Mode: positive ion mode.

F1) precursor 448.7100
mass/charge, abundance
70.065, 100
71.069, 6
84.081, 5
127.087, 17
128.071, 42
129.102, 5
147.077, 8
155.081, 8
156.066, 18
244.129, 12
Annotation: Fragments with one fitting formula: 156.066 C7H10NO3+, 147.077 C5H11N2O3+, 128.071 C6H10NO2+, 127.087 C6H11N2O+, 70.065 C4H8N+. It comes off at 45 s.

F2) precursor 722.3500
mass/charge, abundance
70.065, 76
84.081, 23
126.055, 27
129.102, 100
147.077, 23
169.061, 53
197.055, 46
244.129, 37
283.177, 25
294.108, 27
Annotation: Fragments with one fitting formula: 147.077 C5H11N2O3+, 129.102 C6H13N2O+, 126.055 C6H8NO2+, 84.081 C5H10N+, 70.065 C4H8N+. It comes off at 54 s.

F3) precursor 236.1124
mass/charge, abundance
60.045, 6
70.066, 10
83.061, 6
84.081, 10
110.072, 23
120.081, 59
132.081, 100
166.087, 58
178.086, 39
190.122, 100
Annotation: Tentative composition C9H18NO6+. This spectrum alone may not be enough to confirm it. Much of the strong signal is not assigned to this ion. It comes off at 55 s.

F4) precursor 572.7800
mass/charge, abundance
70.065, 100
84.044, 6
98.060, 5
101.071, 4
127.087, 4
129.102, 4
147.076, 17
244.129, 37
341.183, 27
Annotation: Fragments with one fitting formula: 147.076 C5H11N2O3+, 98.060 C5H8NO+, 84.044 C4H6NO+, 70.065 C4H8N+. It comes off at 50 s.

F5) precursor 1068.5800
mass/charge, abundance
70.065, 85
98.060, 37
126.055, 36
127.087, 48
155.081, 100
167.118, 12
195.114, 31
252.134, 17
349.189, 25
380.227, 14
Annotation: Fragments with one fitting formula: 127.087 C6H11N2O+, 126.055 C6H8NO2+, 98.060 C5H8NO+, 70.065 C4H8N+. It comes off at 46 s.

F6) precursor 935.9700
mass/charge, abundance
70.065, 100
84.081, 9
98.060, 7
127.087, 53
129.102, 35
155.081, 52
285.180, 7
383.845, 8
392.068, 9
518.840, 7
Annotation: Fragments with one fitting formula: 155.081 C7H11N2O2+, 129.102 C6H13N2O+, 127.087 C6H11N2O+, 84.081 C5H10N+, 70.065 C4H8N+. It comes off at 50 s.

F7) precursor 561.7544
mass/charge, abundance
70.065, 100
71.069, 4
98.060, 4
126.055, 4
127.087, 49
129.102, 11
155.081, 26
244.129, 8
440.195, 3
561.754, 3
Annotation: Fragments with one fitting formula: 155.081 C7H11N2O2+, 129.102 C6H13N2O+, 127.087 C6H11N2O+, 70.065 C4H8N+. It comes off at 55 s.

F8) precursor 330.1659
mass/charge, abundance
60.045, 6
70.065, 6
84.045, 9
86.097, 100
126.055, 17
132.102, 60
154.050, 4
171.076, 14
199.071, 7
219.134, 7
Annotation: C14H24N3O6+; most likely C14H23N3O6 as [M+H]+. No structure assigned. Likely class: Carboxylic acids and derivatives. Confidence 0.77. It comes off at 52 s.
Possible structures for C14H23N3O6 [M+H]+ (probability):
  CC(C)CC(NC(=O)C(CO)NC(=O)C1CCC(=O)N1)C(=O)O (in silico) 0.07
  CCC(C)C(NC(=O)C(CO)NC(=O)C1CCC(=O)N1)C(=O)O (in silico) 0.07
  not listed 0.86

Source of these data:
Species: Homo sapiens
Mass spectrometer: Q Exactive
This injection: material: saliva; time: 10:00 h; extract: 80% methanol
Dataset: SEED - Saliva Dataset
Keywords: saliva, human, SEED
Accession: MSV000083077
